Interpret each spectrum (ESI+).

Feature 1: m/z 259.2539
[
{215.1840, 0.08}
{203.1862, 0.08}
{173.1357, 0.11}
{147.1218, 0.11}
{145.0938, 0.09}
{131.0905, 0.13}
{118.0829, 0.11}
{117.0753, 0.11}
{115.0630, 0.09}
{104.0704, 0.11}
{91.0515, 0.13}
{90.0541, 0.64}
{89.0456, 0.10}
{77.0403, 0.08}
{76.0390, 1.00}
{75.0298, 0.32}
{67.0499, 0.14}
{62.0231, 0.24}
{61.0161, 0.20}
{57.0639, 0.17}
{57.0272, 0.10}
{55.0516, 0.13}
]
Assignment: No confident match or formula. Observed at 168 s.

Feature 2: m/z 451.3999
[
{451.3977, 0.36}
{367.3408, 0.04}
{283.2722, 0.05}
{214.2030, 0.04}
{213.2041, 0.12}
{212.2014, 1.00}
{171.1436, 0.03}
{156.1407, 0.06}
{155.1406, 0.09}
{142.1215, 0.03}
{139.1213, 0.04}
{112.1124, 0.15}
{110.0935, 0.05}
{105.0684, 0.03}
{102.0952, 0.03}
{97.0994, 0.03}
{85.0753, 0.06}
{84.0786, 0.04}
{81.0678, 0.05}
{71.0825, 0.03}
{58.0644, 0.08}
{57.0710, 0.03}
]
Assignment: Best ion formula, uncertain: C29H52N2Na+. Another ion of the same compound would help confirm this. Much of the strong signal is not assigned to this ion. Observed at 153 s.

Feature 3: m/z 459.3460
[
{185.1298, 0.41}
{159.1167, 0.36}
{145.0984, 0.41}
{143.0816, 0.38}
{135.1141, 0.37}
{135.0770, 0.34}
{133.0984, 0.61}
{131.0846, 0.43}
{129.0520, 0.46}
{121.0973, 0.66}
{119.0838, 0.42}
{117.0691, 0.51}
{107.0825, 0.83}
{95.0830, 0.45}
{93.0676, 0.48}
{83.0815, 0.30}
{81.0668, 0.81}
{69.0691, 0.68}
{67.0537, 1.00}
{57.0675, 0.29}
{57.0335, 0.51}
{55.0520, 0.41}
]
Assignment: The ion is C29H47O4+. Much of the strong signal is not assigned to this ion. Observed at 173 s.

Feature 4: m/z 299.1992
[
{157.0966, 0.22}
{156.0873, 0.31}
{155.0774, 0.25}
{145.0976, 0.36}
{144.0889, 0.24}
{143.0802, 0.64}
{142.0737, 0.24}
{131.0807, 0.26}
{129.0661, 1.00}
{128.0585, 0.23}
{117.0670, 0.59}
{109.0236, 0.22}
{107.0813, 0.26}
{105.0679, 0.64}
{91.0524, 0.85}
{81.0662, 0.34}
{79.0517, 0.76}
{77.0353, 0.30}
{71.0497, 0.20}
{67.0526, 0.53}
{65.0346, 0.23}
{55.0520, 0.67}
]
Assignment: The ion is C20H27O2+. Much of the strong signal is not assigned to this ion. Observed at 148 s.

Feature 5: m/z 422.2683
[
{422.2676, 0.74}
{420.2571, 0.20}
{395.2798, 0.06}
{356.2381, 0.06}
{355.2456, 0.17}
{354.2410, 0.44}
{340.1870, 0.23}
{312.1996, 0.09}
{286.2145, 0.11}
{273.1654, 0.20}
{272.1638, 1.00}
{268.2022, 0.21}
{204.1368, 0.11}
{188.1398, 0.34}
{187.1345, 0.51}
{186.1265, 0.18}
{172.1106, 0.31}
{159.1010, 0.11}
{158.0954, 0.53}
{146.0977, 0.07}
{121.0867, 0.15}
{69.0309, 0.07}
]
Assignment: Ranked ion formulas (unconfirmed): C24H40NO3S+ (95% of fragment height). Observed at 158 s.

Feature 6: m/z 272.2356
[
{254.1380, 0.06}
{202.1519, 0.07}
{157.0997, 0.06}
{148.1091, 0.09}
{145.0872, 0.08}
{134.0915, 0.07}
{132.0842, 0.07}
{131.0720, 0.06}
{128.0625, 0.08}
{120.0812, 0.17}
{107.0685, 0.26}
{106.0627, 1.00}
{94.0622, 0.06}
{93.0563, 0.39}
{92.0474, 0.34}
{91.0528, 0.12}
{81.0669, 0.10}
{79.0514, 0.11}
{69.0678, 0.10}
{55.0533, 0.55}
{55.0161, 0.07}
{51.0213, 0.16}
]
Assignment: By mass alone: 120.0812 C8H10N+, 55.0533 C4H7+. Observed at 149 s.

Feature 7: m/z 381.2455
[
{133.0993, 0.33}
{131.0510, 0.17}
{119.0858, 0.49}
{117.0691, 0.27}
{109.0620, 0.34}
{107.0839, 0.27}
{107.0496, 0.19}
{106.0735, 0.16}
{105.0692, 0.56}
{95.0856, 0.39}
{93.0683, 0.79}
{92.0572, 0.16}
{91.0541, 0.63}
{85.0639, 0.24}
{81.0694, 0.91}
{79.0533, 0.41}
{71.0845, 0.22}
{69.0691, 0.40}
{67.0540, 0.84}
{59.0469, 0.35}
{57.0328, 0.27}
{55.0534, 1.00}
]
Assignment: By mass alone: 119.0858 C9H11+, 95.0856 C7H11+, 91.0541 C7H7+, 71.0845 C5H11+, 69.0691 C5H9+, 57.0328 C3H5O+, 55.0534 C4H7+. Observed at 151 s.

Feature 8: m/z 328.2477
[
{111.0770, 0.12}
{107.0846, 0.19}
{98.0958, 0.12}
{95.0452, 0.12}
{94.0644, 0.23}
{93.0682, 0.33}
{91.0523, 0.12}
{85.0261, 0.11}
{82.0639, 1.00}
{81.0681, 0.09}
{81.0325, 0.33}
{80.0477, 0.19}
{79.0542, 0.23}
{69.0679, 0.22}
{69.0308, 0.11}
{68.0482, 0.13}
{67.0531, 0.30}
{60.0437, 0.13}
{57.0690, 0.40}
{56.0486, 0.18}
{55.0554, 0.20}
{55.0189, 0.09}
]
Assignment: Best ion formula, uncertain: C18H34NO4+. Estimated probability 0.82. Observed at 144 s.
Fragment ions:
- m/z 55.0189 C3H3O+
- m/z 55.0554 C4H7+
- m/z 56.0486 C3H6N+
- m/z 57.0690 C4H9+
- m/z 60.0437 C2H6NO+
- m/z 67.0531 C5H7+
- m/z 68.0482 C4H6N+
- m/z 79.0542 C6H7+
- m/z 81.0325 C5H5O+
- m/z 82.0639 C5H8N+
- m/z 94.0644 C6H8N+
- m/z 98.0958 C6H12N+
- m/z 107.0846 C8H11+

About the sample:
Study organism: Marine sponges, algae and tunicates
Study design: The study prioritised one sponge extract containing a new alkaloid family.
Method: UPLC-QTOF MS/MS, Agilent 6545
Extract: n-BuOH partition of EtOH extract
Material: marine sponge n-BuOH extract
Title: Marine Specimens Lab
